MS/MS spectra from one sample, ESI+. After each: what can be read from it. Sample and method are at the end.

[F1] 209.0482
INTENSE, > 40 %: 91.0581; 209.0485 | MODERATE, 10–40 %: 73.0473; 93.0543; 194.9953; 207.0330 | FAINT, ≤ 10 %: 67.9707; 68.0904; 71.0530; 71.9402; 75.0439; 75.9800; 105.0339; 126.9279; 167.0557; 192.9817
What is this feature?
Reads as metal adduct ion. Confidence 0.97. tR 16.9 min.

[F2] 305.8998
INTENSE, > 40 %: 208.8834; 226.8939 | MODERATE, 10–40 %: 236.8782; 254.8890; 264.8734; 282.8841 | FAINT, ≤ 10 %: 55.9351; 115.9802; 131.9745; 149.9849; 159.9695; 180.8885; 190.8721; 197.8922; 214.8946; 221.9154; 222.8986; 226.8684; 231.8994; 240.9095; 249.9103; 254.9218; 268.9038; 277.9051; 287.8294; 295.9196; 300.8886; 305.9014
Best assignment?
Reads as inorganic or metal-containing ion. Confidence 0.80. tR 16.5 min.

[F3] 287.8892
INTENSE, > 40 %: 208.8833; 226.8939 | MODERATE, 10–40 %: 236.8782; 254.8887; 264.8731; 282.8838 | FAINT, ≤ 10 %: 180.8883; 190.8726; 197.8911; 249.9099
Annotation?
Reads as inorganic or metal-containing ion. Confidence 0.80. tR 16.4 min.

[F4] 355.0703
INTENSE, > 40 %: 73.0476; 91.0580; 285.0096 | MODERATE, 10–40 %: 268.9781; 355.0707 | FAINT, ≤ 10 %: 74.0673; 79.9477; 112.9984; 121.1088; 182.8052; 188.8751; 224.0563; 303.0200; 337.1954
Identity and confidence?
Reads as siloxane background ion. Confidence 0.95. tR 16.7 min.

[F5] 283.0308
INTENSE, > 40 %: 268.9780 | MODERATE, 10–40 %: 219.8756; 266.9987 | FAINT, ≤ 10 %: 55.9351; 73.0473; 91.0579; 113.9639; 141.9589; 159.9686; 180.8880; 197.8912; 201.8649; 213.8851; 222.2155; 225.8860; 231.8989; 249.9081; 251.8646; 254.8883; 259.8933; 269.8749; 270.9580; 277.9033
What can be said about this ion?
Reads as inorganic or metal-containing ion. Confidence 0.80. tR 16.4 min.

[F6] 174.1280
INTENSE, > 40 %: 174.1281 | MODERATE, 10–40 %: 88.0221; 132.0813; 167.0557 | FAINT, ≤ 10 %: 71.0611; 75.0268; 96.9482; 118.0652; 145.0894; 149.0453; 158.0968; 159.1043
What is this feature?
[M+H]+ of C12H15N, probably 2,2,4-Trimethyl-1,2-dihydroquinoline, CC1=CC(C)(C)Nc2ccccc21. tR 16.8 min.

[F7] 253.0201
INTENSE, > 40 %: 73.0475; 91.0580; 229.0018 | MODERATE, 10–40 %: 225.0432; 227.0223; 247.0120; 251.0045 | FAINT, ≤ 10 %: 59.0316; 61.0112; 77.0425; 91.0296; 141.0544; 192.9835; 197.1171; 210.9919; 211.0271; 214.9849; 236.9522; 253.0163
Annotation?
Reads as iron adduct ion (FeC7H17O4S+). Confidence 0.92. tR 17.0 min.

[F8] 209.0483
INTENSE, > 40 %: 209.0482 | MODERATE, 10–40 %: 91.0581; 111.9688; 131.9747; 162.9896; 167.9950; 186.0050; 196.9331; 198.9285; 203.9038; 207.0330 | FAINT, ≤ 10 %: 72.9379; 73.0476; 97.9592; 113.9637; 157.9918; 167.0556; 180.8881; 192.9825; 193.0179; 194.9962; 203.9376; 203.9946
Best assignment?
Reads as siloxane background ion. A better scan would help confirm this. Confidence 0.93. tR 16.4 min.

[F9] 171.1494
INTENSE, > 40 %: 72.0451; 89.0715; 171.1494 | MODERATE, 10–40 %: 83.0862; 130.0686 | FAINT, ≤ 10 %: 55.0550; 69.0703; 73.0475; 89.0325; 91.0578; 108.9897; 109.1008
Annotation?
C9H19N2O+; most likely C9H18N2O as [M+H]+. No structure assigned. Confidence 0.89. tR 16.9 min.
Structure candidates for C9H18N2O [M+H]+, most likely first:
3-Cyclohexyl-1,1-dimethylurea, CN(C)C(=O)NC1CCCCC1, p=0.14
other, p=0.86
Fragment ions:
55.0550 C4H7+
69.0703 C5H9+
72.0451 C3H6NO+ (loss of C6H13N)
83.0862 C6H11+ (loss of C3H8N2O)
89.0715 C3H9N2O+ (loss of C6H10)
171.1494 C9H19N2O+ precursor

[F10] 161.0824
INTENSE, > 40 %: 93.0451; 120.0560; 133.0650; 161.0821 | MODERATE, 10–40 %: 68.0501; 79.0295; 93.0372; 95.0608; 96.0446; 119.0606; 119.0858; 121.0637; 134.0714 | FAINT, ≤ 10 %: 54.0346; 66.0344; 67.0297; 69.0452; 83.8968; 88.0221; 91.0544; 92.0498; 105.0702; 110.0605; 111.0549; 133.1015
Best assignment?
The ion is C8H9N4+. Confidence 1.00. tR 16.8 min.
Fragment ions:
54.0346 C3H4N+
66.0344 C4H4N+ (loss of C4H5N3)
67.0297 C3H3N2+ (loss of C5H6N2)
68.0501 C4H6N+ (loss of C4H3N3)
69.0452 C3H5N2+ (loss of C5H4N2)
79.0295 C4H3N2+ (loss of C4H6N2)
92.0498 C6H6N+ (loss of C2H3N3)
93.0451 C5H5N2+ (loss of C3H4N2)
95.0608 C5H7N2+ (loss of C3H2N2)
119.0606 C7H7N2+ (loss of CH2N2)
120.0560 C6H6N3+ (loss of C2H3N)
121.0637 C6H7N3+•
134.0714 C7H8N3+ (loss of HCN)
161.0821 C8H9N4+ precursor

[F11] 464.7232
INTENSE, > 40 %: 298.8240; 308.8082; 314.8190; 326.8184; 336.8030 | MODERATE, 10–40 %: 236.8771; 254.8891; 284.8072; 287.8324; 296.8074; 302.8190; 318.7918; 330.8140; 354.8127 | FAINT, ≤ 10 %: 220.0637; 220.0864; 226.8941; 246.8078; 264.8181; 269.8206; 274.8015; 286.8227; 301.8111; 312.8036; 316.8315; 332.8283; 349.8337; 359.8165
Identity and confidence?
Reads as inorganic or metal-containing ion. Confidence 0.80. tR 16.5 min.

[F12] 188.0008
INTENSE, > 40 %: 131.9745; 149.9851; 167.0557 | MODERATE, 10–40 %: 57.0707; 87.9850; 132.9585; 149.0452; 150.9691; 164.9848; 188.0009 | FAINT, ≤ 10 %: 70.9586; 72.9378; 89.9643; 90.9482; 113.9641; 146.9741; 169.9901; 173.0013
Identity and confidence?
Reads as siloxane background ion. Confidence 0.95. tR 16.5 min.

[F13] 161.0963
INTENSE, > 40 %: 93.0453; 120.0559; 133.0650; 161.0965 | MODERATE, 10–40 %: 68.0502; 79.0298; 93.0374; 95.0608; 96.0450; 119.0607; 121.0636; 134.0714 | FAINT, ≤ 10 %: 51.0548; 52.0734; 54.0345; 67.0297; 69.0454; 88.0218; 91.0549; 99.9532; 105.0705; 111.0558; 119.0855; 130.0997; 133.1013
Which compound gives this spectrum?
Tentative composition C11H13O+. tR 16.7 min.

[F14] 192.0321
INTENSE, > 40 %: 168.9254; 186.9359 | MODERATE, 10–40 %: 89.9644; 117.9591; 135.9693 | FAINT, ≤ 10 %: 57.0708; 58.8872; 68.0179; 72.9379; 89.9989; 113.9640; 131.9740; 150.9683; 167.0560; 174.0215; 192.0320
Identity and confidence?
Reads as inorganic or metal-containing ion. Confidence 0.80. tR 16.5 min.

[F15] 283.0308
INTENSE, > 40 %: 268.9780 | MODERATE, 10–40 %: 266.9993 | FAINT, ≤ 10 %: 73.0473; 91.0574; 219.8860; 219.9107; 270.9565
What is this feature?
Reads as inorganic or metal-containing ion. Confidence 0.80. tR 17.1 min.

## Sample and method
Instrument: Q Exactive HF
Run type: blank
Study: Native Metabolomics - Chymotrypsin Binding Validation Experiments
